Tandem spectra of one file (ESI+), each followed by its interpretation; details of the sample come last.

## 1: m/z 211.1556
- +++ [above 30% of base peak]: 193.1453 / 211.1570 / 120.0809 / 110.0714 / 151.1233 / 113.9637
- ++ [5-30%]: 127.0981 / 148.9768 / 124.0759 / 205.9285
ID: Tentative composition C10H19N4O+. This scan alone may not settle the call. RT 41 s.
Fragment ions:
110.0714 C5H8N3+
120.0809 C8H10N+ loss of C2H9N3O
124.0759 C7H10NO+ loss of C3H9N3
127.0981 C5H11N4+ loss of C5H8O
151.1233 C9H15N2+ loss of CH4N2O
193.1453 C10H17N4+ loss of H2O
211.1570 precursor

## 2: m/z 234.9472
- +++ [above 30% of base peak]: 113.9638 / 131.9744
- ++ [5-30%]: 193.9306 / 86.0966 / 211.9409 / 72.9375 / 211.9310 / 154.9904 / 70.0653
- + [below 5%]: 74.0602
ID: Likely inorganic or metal-containing ion. RT 42 s.

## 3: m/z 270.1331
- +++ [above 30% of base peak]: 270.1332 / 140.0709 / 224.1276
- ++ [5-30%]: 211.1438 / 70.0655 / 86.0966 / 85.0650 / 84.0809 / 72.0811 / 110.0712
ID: Losses from the precursor: CH2O2 to 224.1276. Fragments with one fitting formula: 140.0709 C7H10NO2+, 110.0712 C5H8N3+, 86.0966 C5H12N+, 85.0650 C5H9O+, 84.0809 C5H10N+, 72.0811 C4H10N+, 70.0655 C4H8N+. RT 41 s.

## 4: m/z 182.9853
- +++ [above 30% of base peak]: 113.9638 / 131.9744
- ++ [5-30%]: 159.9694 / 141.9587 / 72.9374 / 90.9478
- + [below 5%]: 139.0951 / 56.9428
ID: Likely inorganic or metal-containing ion. RT 42 s.

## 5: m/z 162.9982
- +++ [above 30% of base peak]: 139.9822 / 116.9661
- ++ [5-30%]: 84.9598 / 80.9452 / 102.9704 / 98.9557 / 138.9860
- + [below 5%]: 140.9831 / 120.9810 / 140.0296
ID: Likely inorganic or metal-containing ion. This scan alone may not settle the call. RT 43 s.

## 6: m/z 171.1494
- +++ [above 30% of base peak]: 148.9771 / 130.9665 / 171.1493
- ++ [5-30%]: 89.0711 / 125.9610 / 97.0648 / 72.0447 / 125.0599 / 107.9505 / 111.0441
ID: Tentative composition C9H19N2O+. Much of the strong signal is not assigned to this ion. RT 43 s.

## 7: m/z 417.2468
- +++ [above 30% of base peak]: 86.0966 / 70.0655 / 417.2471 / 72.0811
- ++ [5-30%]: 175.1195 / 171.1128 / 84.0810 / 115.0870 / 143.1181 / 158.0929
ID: Likely formula C17H32N6O6 ([M+H]+, ion C17H33N6O6+). Likely class: Polypeptides. This scan alone may not settle the call. RT 41 s.
Candidates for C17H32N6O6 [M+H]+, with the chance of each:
0.07 glutamylleucylarginine, CC(C)CC(NC(=O)C(N)CCC(=O)O)C(=O)NC(CCCN=C(N)N)C(=O)O
0.05 CC(C)CC(NC(=O)CCC(N)C(=O)O)C(=O)NC(CCCN=C(N)N)C(=O)O
0.04 leucylglutamylarginine, CC(C)CC(N)C(=O)NC(CCC(=O)O)C(=O)NC(CCCN=C(N)N)C(=O)O
0.84 none of these
Fragment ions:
70.0655 C4H8N+
72.0811 C4H10N+
84.0810 C5H10N+
86.0966 C5H12N+
115.0870 C5H11N2O+
143.1181 C7H15N2O+
158.0929 C6H12N3O2+
171.1128 C8H15N2O2+
175.1195 C6H15N4O2+
417.2471 precursor

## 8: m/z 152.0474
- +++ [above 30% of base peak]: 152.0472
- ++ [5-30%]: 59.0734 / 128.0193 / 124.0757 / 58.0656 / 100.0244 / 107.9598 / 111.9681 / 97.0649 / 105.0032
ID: Tentative composition C6H11KNO+. Another ion of the same compound would help confirm this. RT 43 s.
